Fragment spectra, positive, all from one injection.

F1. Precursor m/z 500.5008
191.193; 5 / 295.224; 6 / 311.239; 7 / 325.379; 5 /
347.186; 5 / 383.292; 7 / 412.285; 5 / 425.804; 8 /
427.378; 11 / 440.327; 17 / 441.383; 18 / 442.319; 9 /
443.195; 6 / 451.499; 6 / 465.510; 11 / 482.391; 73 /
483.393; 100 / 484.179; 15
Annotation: Best ion formula, uncertain: C31H66NO3+. A better scan would help confirm this. Some main peaks are unassigned, so the spectrum may be mixed. RT 62.8 min.

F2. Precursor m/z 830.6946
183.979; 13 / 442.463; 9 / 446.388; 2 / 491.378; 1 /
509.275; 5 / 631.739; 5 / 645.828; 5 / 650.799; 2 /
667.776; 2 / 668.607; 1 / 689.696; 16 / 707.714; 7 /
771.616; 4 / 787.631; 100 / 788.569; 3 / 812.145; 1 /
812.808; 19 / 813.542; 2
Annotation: Best ion formula, uncertain: C48H97NO7P+. A better scan would help confirm this. Some main peaks are unassigned, so the spectrum may be mixed. RT 62.8 min.

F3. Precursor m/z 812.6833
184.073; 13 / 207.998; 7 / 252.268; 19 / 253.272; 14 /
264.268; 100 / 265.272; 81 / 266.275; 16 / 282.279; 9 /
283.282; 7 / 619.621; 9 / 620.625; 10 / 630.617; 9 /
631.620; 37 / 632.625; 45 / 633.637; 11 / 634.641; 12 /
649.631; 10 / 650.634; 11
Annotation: Best ion formula, uncertain: C48H95NO6P+. Another ion of the same compound would help confirm this. RT 62.9 min.
Annotated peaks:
- 630.617 = C42H80NO2+ (loss of C6H15O4P)
- 282.279 = C18H36NO+
- 264.268 = C18H34N+
- 252.268 = C17H34N+
- 184.073 = C5H15NO4P+

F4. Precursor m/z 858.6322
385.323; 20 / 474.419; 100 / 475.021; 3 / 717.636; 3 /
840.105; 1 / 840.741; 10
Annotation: Ion formula C51H89NO7P+; adduct and structure open. Class: Glycerophospholipids. A better scan would help confirm this. RT 62.9 min.

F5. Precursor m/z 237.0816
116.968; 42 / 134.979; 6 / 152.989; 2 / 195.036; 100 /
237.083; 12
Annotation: Probably not a sample metabolite as such: calcium adduct ion, CaC8H21O3S+. RT 63.1 min.

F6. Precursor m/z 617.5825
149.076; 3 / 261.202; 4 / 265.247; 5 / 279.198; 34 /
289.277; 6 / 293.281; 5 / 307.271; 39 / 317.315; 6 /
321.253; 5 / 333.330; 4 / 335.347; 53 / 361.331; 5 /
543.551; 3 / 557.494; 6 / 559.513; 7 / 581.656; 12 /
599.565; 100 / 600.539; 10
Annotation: Best ion formula, uncertain: C41H77O3+. A better scan would help confirm this. RT 63.1 min.

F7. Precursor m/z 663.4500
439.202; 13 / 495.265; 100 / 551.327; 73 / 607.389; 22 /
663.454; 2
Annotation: [M+H]+ of C42H63O4P; probably Tris(2,4-di-tert-butylphenyl)phosphate, CC(C)(C)c1ccc(OP(=O)(Oc2ccc(C(C)(C)C)cc2C(C)(C)C)Oc2ccc(C(C)(C)C)cc2C(C)(C)C)c(C(C)(C)C)c1 or a near isomer. Class: Organic phosphoric acids and derivatives. RT 63.2 min.
Structure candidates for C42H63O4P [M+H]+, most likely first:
- Tris(2,4-di-tert-butylphenyl)phosphate, CC(C)(C)c1ccc(OP(=O)(Oc2ccc(C(C)(C)C)cc2C(C)(C)C)Oc2ccc(C(C)(C)C)cc2C(C)(C)C)c(C(C)(C)C)c1 (0.40)
- tris(3,5-ditert-butylphenyl) phosphate, CC(C)(C)c1cc(OP(=O)(Oc2cc(C(C)(C)C)cc(C(C)(C)C)c2)Oc2cc(C(C)(C)C)cc(C(C)(C)C)c2)cc(C(C)(C)C)c1 (0.04)
- not listed (0.56)
Annotated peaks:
- 663.454 = C42H64O4P+ precursor
- 607.389 = C38H56O4P+ (loss of C4H8)
- 551.327 = C34H48O4P+ (loss of C8H16)
- 495.265 = C30H40O4P+ (loss of C12H24)
- 439.202 = C26H32O4P+

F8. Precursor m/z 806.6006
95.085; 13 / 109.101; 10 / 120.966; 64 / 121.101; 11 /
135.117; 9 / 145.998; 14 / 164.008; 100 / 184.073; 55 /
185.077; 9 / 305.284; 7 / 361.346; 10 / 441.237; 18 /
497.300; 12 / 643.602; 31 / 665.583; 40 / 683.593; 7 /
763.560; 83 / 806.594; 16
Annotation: Best ion formula, uncertain: C45H86NNaO7P+. Class: Glycerophospholipids. RT 63.2 min.
Annotated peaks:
- 806.594 = C45H86NNaO7P+ precursor
- 763.560 = C43H81NaO7P+ (loss of C2H5N)
- 683.593 = C43H80NaO4+ (loss of C2H6NO3P)
- 665.583 = C43H78NaO3+ (loss of C2H8NO4P)
- 361.346 = C25H45O+
- 305.284 = C21H37O+
- 164.008 = C2H8NNaO4P+
- 145.998 = C2H6NNaO3P+
- 135.117 = C10H15+
- 121.101 = C9H13+
- 109.101 = C8H13+
- 95.085 = C7H11+

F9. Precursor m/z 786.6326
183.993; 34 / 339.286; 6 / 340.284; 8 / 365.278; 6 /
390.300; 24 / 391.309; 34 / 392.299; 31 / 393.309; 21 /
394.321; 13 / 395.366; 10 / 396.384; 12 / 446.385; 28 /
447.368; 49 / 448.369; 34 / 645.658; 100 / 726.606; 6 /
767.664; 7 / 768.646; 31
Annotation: Best ion formula, uncertain: C45H89NO7P+. RT 63.3 min.

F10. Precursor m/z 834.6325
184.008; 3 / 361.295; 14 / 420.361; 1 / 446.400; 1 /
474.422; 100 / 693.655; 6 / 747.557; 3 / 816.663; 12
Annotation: Ion formula C49H89NO7P+; adduct and structure open. Class: Glycerophospholipids. A better scan would help confirm this. RT 63.3 min.
Annotated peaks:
- 693.655 = C48H85O2+ (loss of CH4NO5P)

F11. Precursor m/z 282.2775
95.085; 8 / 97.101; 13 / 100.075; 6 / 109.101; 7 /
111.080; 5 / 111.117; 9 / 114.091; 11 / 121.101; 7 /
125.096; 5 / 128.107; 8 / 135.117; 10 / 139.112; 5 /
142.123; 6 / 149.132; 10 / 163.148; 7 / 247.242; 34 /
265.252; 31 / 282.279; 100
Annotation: Tentatively the lipid FA 18:1 amide (C18H35NO, [M+H]+). RT 63.3 min.
Annotated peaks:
- 282.279 = C18H36NO+ precursor
- 265.252 = C18H33O+ (loss of NH3)
- 247.242 = C18H31+ (loss of H2O + NH3)
- 149.132 = C11H17+ (loss of C7H19NO)
- 142.123 = C8H16NO+ (loss of C10H20)
- 139.112 = C9H15O+ (loss of C9H21N)
- 135.117 = C10H15+ (loss of C8H21NO)
- 128.107 = C7H14NO+ (loss of C11H22)
- 125.096 = C8H13O+ (loss of C10H23N)
- 121.101 = C9H13+ (loss of C9H23NO)
- 114.091 = C6H12NO+ (loss of C12H24)
- 111.117 = C8H15+ (loss of C10H21NO)
- 111.080 = C7H11O+ (loss of C11H25N)
- 109.101 = C8H13+ (loss of C10H23NO)
- 100.075 = C5H10NO+ (loss of C13H26)
- 97.101 = C7H13+ (loss of C11H23NO)
- 95.085 = C7H11+ (loss of C11H25NO)

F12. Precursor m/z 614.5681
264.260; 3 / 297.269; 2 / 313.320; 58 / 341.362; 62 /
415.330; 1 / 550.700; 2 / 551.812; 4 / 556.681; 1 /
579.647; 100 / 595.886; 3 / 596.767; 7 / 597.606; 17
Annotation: Ion formula C37H76NO5+; adduct and structure open. A better scan would help confirm this. Some main peaks are unassigned, so the spectrum may be mixed. RT 63.4 min.

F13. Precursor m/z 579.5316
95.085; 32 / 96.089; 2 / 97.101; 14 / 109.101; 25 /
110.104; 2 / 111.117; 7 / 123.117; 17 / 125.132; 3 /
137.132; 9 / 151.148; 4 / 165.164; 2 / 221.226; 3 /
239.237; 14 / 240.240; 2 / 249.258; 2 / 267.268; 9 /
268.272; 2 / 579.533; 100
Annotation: Best ion formula, uncertain: C37H71O4+. RT 63.4 min.
Annotated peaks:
- 579.533 = C37H71O4+ precursor
- 267.268 = C18H35O+
- 249.258 = C18H33+
- 239.237 = C16H31O+
- 221.226 = C16H29+
- 165.164 = C12H21+
- 151.148 = C11H19+
- 137.132 = C10H17+
- 125.132 = C9H17+
- 123.117 = C9H15+
- 111.117 = C8H15+
- 109.101 = C8H13+
- 97.101 = C7H13+
- 95.085 = C7H11+

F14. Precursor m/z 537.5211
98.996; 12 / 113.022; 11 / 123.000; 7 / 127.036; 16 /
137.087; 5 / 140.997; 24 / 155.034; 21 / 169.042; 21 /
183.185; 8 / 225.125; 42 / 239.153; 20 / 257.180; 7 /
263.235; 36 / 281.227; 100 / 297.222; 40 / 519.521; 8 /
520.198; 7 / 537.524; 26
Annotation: Low-mass fragments fit 155.034 C7H7O4+, 113.022 C5H5O3+. No formula scored well. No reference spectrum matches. RT 63.4 min.

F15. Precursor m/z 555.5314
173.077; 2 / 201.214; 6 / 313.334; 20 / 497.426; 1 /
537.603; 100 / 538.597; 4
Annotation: Best ion formula, uncertain: C35H71O4+. A better scan would help confirm this. Some main peaks are unassigned, so the spectrum may be mixed. RT 63.4 min.

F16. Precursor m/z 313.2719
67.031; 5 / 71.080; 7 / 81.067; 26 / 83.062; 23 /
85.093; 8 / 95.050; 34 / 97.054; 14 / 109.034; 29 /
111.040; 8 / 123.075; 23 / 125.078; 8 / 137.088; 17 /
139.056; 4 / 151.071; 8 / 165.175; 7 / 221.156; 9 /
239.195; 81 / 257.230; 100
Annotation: Best ion formula, uncertain: C19H37O3+. A better scan would help confirm this. Some main peaks are unassigned, so the spectrum may be mixed. RT 63.4 min.

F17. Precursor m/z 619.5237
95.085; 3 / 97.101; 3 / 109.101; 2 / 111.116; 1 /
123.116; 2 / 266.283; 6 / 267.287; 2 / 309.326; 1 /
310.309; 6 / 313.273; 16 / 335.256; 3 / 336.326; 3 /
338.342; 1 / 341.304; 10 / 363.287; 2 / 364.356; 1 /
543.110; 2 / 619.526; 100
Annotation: Ion C37H72NaO5+, likely [M+Na]+ of C37H72O5; structure open. Class: Glycerolipids. RT 63.4 min.
Annotated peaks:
- 619.526 = C37H72NaO5+ precursor
- 363.287 = C21H40NaO3+
- 341.304 = C21H41O3+
- 313.273 = C19H37O3+
- 123.116 = C9H15+
- 111.116 = C8H15+
- 109.101 = C8H13+
- 97.101 = C7H13+
- 95.085 = C7H11+

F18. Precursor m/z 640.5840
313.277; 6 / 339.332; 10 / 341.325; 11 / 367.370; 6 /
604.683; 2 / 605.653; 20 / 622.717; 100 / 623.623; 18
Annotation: Best ion formula, uncertain: C39H78NO5+. A better scan would help confirm this. Some main peaks are unassigned, so the spectrum may be mixed. RT 63.5 min.

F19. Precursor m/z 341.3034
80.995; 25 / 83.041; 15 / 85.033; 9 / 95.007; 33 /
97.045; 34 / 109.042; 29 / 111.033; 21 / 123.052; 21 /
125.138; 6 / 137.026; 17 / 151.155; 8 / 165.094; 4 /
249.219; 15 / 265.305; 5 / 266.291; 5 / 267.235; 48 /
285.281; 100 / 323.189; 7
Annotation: Ion formula C21H41O3+; adduct and structure open. A better scan would help confirm this. Some main peaks are unassigned, so the spectrum may be mixed. RT 63.7 min.

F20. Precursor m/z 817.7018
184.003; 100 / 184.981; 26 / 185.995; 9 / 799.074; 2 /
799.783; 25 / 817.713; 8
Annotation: Best ion formula, uncertain: C47H96N2O6P+. The selected precursor is its M+2 isotope peak. RT 63.7 min.

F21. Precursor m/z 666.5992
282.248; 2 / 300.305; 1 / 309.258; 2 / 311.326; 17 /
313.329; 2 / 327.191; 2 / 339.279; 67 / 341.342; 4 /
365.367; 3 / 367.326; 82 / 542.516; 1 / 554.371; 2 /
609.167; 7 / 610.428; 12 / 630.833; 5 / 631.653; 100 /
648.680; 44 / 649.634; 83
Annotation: Best ion formula, uncertain: C41H80NO5+. Some main peaks are unassigned, so the spectrum may be mixed. RT 63.8 min.

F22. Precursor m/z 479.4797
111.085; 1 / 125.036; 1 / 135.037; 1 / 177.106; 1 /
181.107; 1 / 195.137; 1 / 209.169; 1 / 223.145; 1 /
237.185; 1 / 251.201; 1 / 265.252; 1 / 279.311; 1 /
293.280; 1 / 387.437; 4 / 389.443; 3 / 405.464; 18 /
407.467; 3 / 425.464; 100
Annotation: Best ion formula, uncertain: C32H63O2+. A better scan would help confirm this. Some main peaks are unassigned, so the spectrum may be mixed. RT 63.8 min.

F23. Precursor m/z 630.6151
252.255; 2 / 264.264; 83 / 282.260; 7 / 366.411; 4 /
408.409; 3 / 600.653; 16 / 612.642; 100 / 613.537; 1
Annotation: Best ion formula, uncertain: C42H80NO2+. Another ion of the same compound would help confirm this. Some main peaks are unassigned, so the spectrum may be mixed. RT 63.8 min.

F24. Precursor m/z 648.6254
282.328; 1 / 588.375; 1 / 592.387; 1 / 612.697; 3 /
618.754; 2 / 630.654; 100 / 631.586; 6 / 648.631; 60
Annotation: Ion formula C42H82NO3+; adduct and structure open. A better scan would help confirm this. Some main peaks are unassigned, so the spectrum may be mixed. RT 63.9 min.

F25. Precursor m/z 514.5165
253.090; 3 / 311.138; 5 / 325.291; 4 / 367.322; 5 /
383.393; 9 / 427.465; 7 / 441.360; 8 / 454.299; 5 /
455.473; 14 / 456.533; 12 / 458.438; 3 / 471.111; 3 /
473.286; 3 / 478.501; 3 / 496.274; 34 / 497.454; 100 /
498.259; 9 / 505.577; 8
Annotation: Best ion formula, uncertain: C32H68NO3+. A better scan would help confirm this. Some main peaks are unassigned, so the spectrum may be mixed. RT 63.9 min.

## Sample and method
Species: Homo sapiens
Instrument: LTQ Orbitrap Velos
Sample: time: 3 hours; material: Calu-3 2B4 cells; treatment: mock infection; method: lipidomics, positive mode
Project: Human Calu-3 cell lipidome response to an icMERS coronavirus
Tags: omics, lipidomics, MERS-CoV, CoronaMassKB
